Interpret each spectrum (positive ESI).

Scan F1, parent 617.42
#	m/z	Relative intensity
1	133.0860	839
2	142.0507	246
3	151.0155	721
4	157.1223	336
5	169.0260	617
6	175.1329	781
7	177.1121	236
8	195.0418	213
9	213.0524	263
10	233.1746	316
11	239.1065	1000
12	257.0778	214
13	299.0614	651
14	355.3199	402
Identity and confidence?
Low-mass fragments fit 142.0507 C6H8NO3+. Elutes at 36.8 min.

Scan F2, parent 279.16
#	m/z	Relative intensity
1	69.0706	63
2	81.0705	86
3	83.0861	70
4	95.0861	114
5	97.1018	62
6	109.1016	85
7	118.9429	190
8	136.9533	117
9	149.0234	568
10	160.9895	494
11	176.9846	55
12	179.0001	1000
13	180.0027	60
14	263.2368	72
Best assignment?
Low-mass fragments fit 109.1016 C8H13+, 97.1018 C7H13+, 95.0861 C7H11+, 83.0861 C6H11+, 81.0705 C6H9+, 69.0706 C5H9+. Elutes at 36.7 min.

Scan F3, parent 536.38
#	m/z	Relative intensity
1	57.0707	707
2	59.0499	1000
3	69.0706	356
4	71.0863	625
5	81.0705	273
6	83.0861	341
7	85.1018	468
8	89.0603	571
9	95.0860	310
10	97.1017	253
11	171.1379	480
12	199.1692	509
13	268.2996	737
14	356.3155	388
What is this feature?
Low-mass fragments fit 97.1017 C7H13+, 95.0860 C7H11+, 89.0603 C4H9O2+, 85.1018 C6H13+, 83.0861 C6H11+, 81.0705 C6H9+, 71.0863 C5H11+, 69.0706 C5H9+, 59.0499 C3H7O+, 57.0707 C4H9+. Elutes at 36.8 min.

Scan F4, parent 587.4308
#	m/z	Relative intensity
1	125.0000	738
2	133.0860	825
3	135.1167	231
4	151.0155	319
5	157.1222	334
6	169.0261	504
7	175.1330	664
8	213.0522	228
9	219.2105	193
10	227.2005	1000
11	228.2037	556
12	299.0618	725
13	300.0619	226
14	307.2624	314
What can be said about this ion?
No confident match or formula. Elutes at 36.8 min.

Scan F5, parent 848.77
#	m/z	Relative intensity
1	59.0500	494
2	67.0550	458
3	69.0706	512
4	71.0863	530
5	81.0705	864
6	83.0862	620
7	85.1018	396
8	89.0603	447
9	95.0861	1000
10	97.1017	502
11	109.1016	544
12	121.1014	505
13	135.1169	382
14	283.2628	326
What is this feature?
Low-mass fragments fit 135.1169 C10H15+, 121.1014 C9H13+, 109.1016 C8H13+, 97.1017 C7H13+, 95.0861 C7H11+, 89.0603 C4H9O2+, 85.1018 C6H13+, 83.0862 C6H11+, 81.0705 C6H9+, 71.0863 C5H11+, 69.0706 C5H9+, 67.0550 C5H7+, 59.0500 C3H7O+. Elutes at 36.9 min.

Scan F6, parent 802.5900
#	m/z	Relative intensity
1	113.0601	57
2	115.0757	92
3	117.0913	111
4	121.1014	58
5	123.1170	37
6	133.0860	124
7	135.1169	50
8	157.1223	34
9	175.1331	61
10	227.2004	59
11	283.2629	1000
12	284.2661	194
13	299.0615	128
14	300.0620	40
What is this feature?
Low-mass fragments fit 135.1169 C10H15+, 121.1014 C9H13+, 117.0913 C6H13O2+, 115.0757 C6H11O2+, 113.0601 C6H9O2+. Elutes at 36.9 min.

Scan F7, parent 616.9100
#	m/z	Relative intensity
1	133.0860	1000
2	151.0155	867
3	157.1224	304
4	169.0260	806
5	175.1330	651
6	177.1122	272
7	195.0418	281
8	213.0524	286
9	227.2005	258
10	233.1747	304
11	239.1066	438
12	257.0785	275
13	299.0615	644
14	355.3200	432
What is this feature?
No confident match or formula. Elutes at 36.8 min.

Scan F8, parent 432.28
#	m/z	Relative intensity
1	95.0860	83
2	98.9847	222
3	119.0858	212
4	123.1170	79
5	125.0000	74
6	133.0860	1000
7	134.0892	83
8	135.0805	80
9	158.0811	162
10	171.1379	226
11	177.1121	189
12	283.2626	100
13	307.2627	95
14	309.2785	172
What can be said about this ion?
Low-mass fragments fit 123.1170 C9H15+, 119.0858 C9H11+, 95.0860 C7H11+. Elutes at 36.8 min.

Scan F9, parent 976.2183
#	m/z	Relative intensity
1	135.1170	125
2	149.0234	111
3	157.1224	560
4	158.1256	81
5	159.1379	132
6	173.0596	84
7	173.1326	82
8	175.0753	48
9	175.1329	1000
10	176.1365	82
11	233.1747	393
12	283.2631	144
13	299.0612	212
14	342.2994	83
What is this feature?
Low-mass fragments fit 173.1326 C13H17+, 135.1170 C10H15+. Elutes at 36.7 min.

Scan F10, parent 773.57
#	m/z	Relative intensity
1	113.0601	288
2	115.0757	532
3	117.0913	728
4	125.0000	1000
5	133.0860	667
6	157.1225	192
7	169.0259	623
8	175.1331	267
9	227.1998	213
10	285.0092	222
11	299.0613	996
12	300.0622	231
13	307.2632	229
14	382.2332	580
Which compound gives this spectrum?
Low-mass fragments fit 117.0913 C6H13O2+, 115.0757 C6H11O2+, 113.0601 C6H9O2+. Elutes at 36.7 min.

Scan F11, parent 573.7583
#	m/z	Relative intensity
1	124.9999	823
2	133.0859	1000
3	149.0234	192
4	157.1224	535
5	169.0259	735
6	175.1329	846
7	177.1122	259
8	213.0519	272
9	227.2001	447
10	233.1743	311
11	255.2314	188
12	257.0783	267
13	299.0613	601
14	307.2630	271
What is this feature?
No annotation. Elutes at 36.7 min.

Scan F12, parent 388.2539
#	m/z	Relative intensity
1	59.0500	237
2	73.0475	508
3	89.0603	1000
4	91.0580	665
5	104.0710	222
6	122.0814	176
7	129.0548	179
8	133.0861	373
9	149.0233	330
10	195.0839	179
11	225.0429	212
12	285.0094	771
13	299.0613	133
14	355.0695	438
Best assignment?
Low-mass fragments fit 122.0814 C4H12NO3+, 104.0710 C4H10NO2+, 89.0603 C4H9O2+, 59.0500 C3H7O+. Elutes at 36.8 min.

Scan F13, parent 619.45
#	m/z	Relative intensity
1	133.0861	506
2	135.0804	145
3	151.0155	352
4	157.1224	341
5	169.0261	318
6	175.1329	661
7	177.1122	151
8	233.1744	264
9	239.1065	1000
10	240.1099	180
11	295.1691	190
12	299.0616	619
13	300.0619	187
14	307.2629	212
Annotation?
Unassigned. Elutes at 36.8 min.

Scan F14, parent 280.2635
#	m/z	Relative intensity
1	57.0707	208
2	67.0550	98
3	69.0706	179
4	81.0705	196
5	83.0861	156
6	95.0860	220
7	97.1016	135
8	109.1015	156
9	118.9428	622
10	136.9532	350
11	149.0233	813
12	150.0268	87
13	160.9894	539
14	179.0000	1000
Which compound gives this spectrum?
Low-mass fragments fit 109.1015 C8H13+, 97.1016 C7H13+, 95.0860 C7H11+, 83.0861 C6H11+, 81.0705 C6H9+, 69.0706 C5H9+, 67.0550 C5H7+, 57.0707 C4H9+. Elutes at 36.7 min.

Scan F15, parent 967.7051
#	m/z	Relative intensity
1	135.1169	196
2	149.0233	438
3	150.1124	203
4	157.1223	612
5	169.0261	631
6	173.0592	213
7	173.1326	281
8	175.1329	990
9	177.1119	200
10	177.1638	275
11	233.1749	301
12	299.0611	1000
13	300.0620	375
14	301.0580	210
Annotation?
Low-mass fragments fit 173.1326 C13H17+, 135.1169 C10H15+. Elutes at 36.8 min.

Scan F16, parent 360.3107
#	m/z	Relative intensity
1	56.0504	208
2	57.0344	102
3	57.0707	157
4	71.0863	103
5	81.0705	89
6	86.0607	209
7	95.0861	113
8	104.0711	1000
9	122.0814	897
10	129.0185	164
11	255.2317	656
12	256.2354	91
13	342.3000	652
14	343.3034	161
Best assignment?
Low-mass fragments fit 122.0814 C4H12NO3+, 104.0711 C4H10NO2+, 95.0861 C7H11+, 86.0607 C4H8NO+, 81.0705 C6H9+, 71.0863 C5H11+, 57.0707 C4H9+, 57.0344 C3H5O+, 56.0504 C3H6N+. Elutes at 36.8 min.

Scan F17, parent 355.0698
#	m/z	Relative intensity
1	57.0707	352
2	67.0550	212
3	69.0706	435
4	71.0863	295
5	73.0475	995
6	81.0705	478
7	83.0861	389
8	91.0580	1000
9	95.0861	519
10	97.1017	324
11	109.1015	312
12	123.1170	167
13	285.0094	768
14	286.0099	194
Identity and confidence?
Reads as siloxane background ion. Elutes at 36.9 min.

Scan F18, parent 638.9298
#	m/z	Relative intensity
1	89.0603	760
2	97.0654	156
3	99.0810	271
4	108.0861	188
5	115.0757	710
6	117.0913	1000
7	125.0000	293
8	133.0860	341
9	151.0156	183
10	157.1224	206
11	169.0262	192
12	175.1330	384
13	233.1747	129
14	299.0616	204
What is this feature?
Low-mass fragments fit 117.0913 C6H13O2+, 115.0757 C6H11O2+, 99.0810 C6H11O+, 97.0654 C6H9O+, 89.0603 C4H9O2+. Elutes at 36.8 min.

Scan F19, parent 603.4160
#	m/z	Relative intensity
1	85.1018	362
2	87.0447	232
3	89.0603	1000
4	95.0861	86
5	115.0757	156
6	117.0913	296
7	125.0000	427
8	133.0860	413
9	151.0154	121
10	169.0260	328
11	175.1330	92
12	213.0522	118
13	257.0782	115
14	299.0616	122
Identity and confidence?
Low-mass fragments fit 117.0913 C6H13O2+, 115.0757 C6H11O2+, 95.0861 C7H11+, 89.0603 C4H9O2+, 87.0447 C4H7O2+, 85.1018 C6H13+. Elutes at 36.8 min.

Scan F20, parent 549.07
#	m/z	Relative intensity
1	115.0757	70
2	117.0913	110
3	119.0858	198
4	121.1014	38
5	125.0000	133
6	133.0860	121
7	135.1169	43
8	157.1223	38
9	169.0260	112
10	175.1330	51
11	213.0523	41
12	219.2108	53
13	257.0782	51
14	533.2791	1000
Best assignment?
Low-mass fragments fit 119.0858 C9H11+, 117.0913 C6H13O2+, 115.0757 C6H11O2+. Elutes at 36.9 min.

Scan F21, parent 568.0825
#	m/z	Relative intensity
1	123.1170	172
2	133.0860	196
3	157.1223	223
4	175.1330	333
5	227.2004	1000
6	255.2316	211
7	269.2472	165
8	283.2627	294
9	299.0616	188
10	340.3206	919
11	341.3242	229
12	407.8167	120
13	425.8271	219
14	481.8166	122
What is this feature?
Low-mass fragments fit 123.1170 C9H15+. Elutes at 36.8 min.

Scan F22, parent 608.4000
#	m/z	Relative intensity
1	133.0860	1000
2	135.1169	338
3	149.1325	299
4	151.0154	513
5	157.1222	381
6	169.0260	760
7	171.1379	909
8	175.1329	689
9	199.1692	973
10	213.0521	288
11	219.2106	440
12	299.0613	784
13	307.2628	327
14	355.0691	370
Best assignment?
Low-mass fragments fit 149.1325 C11H17+, 135.1169 C10H15+. Elutes at 36.7 min.

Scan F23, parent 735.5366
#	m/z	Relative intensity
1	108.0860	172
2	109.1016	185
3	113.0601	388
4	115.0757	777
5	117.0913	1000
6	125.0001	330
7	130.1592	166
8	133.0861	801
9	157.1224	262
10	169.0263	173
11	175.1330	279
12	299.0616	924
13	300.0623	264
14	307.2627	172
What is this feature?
Low-mass fragments fit 130.1592 C8H20N+, 117.0913 C6H13O2+, 115.0757 C6H11O2+, 113.0601 C6H9O2+, 109.1016 C8H13+. Elutes at 36.9 min.

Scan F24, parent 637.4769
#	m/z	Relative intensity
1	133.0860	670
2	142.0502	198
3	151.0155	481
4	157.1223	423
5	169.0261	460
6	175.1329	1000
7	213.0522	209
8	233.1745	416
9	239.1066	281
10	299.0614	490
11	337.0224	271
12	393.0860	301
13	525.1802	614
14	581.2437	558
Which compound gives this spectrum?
Low-mass fragments fit 142.0502 C6H8NO3+. Elutes at 36.7 min.

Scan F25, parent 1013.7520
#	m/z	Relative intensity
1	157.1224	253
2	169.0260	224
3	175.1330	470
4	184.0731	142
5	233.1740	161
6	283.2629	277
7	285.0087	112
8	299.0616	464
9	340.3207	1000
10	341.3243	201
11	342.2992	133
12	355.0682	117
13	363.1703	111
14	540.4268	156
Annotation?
Unassigned. Elutes at 36.7 min.

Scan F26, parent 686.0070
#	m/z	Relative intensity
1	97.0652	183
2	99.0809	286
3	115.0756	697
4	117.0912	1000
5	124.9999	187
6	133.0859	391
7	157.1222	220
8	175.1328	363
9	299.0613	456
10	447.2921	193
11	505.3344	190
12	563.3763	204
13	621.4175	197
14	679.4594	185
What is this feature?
Low-mass fragments fit 115.0756 C6H11O2+, 99.0809 C6H11O+, 97.0652 C6H9O+. Elutes at 36.9 min.

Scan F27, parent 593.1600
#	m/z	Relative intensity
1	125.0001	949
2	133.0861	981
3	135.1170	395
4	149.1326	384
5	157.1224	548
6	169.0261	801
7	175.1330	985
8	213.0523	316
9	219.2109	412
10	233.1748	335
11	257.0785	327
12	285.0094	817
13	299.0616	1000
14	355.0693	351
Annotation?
Low-mass fragments fit 149.1326 C11H17+, 135.1170 C10H15+. Elutes at 36.7 min.

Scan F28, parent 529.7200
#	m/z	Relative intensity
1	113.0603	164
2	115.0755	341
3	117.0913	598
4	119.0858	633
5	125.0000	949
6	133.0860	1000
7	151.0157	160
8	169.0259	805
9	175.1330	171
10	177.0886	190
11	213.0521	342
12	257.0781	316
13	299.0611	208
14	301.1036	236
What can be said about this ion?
Low-mass fragments fit 119.0858 C9H11+, 117.0913 C6H13O2+, 113.0603 C6H9O2+. Elutes at 36.7 min.

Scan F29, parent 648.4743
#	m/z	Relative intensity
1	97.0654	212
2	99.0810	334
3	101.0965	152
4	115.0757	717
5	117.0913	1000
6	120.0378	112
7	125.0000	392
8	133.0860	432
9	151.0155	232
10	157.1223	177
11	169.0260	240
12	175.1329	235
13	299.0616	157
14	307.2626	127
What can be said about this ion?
Low-mass fragments fit 117.0913 C6H13O2+, 115.0757 C6H11O2+, 101.0965 C6H13O+, 99.0810 C6H11O+, 97.0654 C6H9O+. Elutes at 36.8 min.

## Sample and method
Source: Theonella swinhoei
Acquired on: Q Exactive
Preparation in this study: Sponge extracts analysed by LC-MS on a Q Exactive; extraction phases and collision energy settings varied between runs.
Dataset: Theonella swinhoei (white chemotype)
